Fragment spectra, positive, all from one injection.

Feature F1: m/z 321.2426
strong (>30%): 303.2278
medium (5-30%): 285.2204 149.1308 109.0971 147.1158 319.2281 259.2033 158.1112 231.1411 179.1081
Mass differences fit H2O to 303.2278, 2 H2O to 285.2204. Ranked ion formulas (unconfirmed): C20H33O3+ (55% of fragment height). Under C20H33O3+: fragment formulas: 303.2278 C20H31O2+, 285.2204 C20H29O+, 259.2033 C18H27O+, 179.1081 C11H15O2+, 149.1308 C11H17+, 147.1158 C11H15+. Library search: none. Elutes at 539 s.

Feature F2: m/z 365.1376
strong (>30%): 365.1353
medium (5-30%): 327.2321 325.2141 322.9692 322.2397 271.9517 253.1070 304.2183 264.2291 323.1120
Formula: undetermined. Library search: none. Elutes at 590 s.

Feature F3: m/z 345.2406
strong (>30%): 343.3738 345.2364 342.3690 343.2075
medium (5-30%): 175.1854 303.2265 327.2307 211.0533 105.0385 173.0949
Mass differences fit H2O to 327.2307, C2H2O to 303.2265. Formula: undetermined. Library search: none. Elutes at 603 s.

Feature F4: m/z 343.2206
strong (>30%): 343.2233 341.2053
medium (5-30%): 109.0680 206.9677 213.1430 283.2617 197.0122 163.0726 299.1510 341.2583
Formula: undetermined. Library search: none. Elutes at 626 s.

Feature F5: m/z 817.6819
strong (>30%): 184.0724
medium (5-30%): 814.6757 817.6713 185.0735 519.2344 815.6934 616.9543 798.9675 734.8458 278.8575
Tentatively the lipid PC O-38:2 (C46H90NO7P, [M+NH4]+). Elutes at 632 s.

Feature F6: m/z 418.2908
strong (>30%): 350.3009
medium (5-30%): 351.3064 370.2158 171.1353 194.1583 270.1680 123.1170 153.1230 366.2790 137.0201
Low-mass fragments fit 123.1170 C9H15+. Formula: undetermined. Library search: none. Elutes at 720 s.

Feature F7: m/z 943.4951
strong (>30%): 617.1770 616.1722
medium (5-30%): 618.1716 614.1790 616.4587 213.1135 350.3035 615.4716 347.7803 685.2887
Tentative composition C47H75O19+. Confidence 0.52. Elutes at 721 s.
Annotated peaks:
685.2887 = C29H49O18+
617.1770 = C26H33O17+
615.4716 = C42H63O3+
213.1135 = C11H17O4+

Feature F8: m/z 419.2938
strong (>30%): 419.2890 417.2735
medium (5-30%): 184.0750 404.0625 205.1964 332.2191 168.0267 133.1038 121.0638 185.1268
Formula: undetermined. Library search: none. Elutes at 742 s.

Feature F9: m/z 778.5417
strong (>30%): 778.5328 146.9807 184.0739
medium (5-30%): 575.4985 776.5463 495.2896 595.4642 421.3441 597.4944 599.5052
Tentatively the lipid PC 34:3 (C42H78NO8P, [M+Na]+). Another ion of the same compound would help confirm this. Confidence 0.67. Elutes at 784 s.
Annotated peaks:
778.5328 = precursor
146.9807 = C2H5NaO4P+

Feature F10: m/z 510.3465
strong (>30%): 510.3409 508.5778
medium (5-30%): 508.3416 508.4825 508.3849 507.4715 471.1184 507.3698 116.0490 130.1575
Low-mass fragments fit 130.1575 C8H20N+. Formula: undetermined. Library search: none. Elutes at 790 s.

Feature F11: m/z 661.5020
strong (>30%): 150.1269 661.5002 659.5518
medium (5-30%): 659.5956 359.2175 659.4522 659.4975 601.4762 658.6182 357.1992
Mass differences fit C2H4O2 to 601.4762. Formula: undetermined. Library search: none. Elutes at 847 s.

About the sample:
Source given for the study: mixed oral bacterial isolates
Mass spectrometer: maXis
Material: biofilm extract
Title: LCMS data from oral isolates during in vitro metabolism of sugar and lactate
Keywords: oral bacteria
